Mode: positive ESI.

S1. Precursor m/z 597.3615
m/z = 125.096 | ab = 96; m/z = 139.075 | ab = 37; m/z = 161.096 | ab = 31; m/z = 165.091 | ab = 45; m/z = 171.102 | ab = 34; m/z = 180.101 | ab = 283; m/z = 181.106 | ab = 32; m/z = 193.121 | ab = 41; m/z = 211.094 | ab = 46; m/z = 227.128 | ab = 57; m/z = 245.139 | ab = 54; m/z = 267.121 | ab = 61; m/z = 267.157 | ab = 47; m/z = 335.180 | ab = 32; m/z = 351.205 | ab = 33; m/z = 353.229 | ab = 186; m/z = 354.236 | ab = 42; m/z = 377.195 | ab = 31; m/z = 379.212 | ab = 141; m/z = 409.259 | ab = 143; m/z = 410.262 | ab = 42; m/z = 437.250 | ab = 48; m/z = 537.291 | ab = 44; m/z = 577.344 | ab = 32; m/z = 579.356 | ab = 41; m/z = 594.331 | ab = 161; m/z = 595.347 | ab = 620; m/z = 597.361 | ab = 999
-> Best ion formula, uncertain: C33H49N4O6+. A better scan would help confirm this. Estimated probability 0.81. Observed at 6.0 min.

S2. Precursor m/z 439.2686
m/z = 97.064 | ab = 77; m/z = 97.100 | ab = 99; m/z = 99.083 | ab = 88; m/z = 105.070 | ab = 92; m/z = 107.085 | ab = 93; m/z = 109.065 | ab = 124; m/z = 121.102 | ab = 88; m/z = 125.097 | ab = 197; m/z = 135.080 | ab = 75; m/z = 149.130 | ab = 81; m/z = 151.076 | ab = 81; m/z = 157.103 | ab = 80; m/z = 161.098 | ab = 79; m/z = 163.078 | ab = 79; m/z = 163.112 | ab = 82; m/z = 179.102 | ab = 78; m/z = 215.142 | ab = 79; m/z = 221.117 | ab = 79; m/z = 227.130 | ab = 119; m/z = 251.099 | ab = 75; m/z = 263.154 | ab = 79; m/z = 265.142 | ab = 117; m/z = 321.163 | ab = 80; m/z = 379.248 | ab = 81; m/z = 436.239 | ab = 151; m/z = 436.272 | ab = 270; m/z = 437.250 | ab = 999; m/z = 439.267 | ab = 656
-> Best ion formula, uncertain: C24H39O7+. Observed at 6.0 min.

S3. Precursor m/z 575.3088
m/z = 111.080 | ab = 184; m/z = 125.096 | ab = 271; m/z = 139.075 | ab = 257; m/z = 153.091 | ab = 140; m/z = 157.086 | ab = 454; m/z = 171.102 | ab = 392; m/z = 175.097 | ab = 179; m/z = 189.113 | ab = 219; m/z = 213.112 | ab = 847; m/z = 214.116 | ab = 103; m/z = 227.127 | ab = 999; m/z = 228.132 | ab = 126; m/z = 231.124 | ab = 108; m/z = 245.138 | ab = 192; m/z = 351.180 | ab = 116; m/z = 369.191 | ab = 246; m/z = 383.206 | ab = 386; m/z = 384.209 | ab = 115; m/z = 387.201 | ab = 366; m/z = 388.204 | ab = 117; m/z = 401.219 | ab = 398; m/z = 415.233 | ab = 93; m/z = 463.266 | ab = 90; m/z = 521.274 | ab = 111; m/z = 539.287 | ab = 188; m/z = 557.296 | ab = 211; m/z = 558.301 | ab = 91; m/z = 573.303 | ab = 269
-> Mass differences fit H2O to 557.296, 2 H2O to 539.287. Best ion formula, uncertain: C28H47O12+. Observed at 6.0 min.

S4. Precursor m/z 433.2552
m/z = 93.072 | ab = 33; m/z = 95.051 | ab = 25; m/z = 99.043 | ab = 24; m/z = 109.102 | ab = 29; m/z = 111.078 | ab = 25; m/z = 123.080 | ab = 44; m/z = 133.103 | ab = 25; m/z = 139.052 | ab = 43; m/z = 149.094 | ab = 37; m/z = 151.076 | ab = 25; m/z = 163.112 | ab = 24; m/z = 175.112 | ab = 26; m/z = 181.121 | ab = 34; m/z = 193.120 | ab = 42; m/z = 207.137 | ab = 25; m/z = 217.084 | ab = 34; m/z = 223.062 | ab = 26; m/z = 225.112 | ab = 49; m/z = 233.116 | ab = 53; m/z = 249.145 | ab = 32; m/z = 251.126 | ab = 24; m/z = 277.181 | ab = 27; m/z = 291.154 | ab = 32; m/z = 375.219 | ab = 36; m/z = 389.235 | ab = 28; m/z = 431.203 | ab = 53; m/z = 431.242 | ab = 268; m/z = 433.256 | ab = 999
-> Small ions: 163.112 C11H15O+, 123.080 C8H11O+, 109.102 C8H13+. Formula: undetermined. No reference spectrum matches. Observed at 6.0 min.

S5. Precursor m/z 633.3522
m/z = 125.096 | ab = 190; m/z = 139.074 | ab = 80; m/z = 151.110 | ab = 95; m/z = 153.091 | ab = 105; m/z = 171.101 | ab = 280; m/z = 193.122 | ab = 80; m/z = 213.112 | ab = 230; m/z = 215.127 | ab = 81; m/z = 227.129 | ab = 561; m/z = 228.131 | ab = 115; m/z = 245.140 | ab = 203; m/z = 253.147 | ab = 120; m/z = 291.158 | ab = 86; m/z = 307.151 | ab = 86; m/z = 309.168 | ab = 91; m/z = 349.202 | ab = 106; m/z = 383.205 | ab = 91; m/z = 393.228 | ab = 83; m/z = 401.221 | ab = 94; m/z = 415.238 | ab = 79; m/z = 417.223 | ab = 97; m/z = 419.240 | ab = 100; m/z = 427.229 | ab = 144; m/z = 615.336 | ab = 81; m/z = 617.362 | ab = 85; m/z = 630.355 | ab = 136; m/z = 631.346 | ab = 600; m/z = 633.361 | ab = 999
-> Small ions: 171.101 C9H15O3+, 153.091 C9H13O2+, 125.096 C8H13O+. Formula: undetermined. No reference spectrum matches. Observed at 6.0 min.

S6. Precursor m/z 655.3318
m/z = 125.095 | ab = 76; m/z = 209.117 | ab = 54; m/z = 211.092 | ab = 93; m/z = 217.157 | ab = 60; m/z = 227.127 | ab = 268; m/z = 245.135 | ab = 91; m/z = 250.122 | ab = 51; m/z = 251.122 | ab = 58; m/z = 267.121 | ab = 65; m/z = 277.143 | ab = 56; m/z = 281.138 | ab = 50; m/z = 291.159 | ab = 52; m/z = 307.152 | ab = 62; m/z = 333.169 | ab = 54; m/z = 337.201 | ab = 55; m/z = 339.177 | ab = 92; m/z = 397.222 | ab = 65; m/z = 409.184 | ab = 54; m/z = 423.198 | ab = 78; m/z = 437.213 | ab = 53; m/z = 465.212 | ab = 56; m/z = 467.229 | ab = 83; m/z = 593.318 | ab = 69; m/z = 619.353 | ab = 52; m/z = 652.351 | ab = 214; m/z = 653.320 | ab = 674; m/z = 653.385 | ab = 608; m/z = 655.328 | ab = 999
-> Formula: undetermined. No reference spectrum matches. Observed at 6.0 min.

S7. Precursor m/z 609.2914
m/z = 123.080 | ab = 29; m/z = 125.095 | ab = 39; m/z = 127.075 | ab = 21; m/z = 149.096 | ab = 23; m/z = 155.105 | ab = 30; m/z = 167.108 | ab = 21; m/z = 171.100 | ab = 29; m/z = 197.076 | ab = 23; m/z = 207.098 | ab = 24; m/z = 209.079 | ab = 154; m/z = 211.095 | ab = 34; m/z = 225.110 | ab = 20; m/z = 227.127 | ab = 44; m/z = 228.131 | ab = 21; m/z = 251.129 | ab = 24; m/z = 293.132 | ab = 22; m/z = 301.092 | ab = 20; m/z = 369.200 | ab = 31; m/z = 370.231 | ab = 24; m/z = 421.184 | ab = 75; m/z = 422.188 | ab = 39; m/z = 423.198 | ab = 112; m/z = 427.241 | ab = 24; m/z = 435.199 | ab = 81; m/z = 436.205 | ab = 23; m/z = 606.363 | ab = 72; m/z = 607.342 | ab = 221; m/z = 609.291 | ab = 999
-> Small ions: 149.096 C10H13O+. Formula: undetermined. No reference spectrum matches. Observed at 6.1 min.

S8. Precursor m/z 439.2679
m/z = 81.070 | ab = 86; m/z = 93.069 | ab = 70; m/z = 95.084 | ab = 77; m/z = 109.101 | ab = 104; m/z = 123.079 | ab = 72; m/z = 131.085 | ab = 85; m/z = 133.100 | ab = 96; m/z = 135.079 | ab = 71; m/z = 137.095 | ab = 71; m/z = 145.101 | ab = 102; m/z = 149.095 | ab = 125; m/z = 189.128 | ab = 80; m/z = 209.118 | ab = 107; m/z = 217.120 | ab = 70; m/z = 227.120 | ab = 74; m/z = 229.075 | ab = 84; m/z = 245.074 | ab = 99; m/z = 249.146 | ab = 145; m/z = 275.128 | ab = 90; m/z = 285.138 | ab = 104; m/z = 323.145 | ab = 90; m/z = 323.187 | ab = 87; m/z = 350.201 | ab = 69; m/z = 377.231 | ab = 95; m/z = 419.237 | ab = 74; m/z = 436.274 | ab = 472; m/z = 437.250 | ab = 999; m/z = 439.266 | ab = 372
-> Small ions: 145.101 C11H13+, 131.085 C10H11+, 109.101 C8H13+, 93.069 C7H9+, 81.070 C6H9+. Formula: undetermined. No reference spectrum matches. Observed at 6.1 min.

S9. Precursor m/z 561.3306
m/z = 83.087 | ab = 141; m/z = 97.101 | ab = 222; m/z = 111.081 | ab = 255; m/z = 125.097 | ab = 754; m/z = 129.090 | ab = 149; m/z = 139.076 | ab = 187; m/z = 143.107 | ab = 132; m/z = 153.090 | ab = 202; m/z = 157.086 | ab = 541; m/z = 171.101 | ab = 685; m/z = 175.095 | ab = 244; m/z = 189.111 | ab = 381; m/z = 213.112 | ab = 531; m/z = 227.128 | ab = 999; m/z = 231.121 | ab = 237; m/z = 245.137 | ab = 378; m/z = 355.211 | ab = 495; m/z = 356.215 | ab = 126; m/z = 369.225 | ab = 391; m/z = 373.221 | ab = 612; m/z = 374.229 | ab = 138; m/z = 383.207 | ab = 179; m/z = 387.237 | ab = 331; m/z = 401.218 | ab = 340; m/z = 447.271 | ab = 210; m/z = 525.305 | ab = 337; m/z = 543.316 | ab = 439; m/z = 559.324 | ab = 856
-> Small ions: 171.101 C9H15O3+, 143.107 C8H15O2+, 139.076 C8H11O2+, 125.097 C8H13O+, 111.081 C7H11O+, 97.101 C7H13+. Formula: undetermined. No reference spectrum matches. Observed at 6.1 min.

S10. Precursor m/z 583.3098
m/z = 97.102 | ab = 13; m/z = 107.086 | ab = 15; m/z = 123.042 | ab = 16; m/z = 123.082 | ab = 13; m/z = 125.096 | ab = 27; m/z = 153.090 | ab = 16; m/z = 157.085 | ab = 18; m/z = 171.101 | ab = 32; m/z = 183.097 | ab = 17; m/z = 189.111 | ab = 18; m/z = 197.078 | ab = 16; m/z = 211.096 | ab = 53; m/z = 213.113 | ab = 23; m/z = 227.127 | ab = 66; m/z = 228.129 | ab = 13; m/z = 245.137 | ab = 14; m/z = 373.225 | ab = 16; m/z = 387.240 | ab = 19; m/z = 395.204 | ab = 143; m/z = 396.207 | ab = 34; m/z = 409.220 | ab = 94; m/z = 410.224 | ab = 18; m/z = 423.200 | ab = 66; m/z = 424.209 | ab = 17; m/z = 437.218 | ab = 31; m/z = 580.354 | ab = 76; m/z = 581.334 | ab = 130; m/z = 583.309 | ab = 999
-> Best ion formula, uncertain: C28H48NaO11+. Observed at 6.1 min.

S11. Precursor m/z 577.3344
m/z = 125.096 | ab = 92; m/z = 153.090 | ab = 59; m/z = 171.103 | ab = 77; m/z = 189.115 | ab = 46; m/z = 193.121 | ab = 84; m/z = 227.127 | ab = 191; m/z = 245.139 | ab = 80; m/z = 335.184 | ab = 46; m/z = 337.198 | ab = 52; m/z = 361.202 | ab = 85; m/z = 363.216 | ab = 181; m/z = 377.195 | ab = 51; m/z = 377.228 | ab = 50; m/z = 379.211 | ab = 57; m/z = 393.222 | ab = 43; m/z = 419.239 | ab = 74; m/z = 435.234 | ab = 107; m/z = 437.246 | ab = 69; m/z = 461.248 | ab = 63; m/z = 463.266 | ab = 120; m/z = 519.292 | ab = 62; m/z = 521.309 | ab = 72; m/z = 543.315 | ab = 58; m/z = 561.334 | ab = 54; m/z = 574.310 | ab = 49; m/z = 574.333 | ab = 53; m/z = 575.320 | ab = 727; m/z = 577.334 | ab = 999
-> Best ion formula, uncertain: C30H50NaO9+. Another ion of the same compound would help confirm this. Estimated probability 0.56. Observed at 6.1 min.

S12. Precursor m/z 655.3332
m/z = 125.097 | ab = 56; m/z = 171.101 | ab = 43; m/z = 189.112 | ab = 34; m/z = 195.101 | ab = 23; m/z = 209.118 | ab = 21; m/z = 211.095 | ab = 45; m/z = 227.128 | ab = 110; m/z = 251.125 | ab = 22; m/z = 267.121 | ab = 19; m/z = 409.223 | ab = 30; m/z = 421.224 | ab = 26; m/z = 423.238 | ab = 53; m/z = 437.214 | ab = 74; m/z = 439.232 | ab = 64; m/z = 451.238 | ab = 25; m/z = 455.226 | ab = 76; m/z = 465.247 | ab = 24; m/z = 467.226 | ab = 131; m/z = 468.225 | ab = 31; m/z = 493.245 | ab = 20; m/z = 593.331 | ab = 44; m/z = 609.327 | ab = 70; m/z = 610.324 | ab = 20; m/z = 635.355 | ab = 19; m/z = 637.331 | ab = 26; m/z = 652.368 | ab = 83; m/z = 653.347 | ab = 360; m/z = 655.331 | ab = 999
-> Mass differences fit CH2O2 to 609.327. Best ion formula, uncertain: C31H52NaO13+. Observed at 6.1 min.

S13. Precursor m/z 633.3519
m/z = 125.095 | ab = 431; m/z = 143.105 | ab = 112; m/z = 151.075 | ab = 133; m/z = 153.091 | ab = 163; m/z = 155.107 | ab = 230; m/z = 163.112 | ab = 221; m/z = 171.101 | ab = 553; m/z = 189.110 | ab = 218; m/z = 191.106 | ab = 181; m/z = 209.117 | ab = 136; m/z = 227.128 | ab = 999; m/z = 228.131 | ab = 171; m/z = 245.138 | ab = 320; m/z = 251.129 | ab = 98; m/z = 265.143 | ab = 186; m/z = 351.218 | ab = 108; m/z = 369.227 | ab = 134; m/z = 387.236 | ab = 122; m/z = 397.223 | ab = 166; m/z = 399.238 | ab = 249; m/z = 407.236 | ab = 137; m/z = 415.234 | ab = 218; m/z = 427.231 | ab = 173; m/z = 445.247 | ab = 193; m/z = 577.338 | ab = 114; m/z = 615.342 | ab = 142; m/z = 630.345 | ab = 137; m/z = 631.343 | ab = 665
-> Mass differences fit H2O to 615.342. Small ions: 163.112 C11H15O+, 155.107 C9H15O2+, 153.091 C9H13O2+. Formula: undetermined. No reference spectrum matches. Observed at 6.2 min.

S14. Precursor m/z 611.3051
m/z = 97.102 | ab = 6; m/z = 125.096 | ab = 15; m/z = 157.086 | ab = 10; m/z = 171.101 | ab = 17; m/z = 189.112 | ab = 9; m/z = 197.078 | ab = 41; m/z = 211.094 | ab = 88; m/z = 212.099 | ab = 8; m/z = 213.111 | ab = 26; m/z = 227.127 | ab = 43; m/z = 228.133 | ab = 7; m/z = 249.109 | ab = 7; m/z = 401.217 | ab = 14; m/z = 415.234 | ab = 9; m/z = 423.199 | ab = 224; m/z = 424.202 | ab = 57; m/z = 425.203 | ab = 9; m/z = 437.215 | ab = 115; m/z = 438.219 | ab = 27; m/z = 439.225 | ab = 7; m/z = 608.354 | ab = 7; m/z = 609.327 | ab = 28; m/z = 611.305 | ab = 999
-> Best ion formula, uncertain: C29H48NaO12+. Observed at 6.2 min.

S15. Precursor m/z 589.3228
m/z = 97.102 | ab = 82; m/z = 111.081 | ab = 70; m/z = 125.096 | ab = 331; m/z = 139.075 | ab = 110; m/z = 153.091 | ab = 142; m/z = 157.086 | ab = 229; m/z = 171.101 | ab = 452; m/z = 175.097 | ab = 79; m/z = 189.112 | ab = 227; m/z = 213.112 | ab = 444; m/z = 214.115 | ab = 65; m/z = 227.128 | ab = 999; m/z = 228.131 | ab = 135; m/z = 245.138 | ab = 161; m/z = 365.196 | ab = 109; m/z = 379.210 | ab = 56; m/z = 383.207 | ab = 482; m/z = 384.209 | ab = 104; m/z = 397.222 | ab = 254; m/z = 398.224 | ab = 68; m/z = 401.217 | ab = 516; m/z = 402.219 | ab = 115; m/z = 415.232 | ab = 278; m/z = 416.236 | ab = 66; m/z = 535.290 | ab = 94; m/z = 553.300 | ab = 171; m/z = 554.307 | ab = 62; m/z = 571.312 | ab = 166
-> Mass differences fit H2O to 571.312, 2 H2O to 553.300. Best ion formula, uncertain: C29H49O12+. Observed at 6.2 min.

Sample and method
Organism: Homo sapiens
Acquired on: maXis
Preparation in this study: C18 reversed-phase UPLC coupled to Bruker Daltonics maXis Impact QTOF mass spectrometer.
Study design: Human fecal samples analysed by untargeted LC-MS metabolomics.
Material: feces
Method: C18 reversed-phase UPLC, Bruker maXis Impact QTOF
Data set: ONR - Human- QTOF
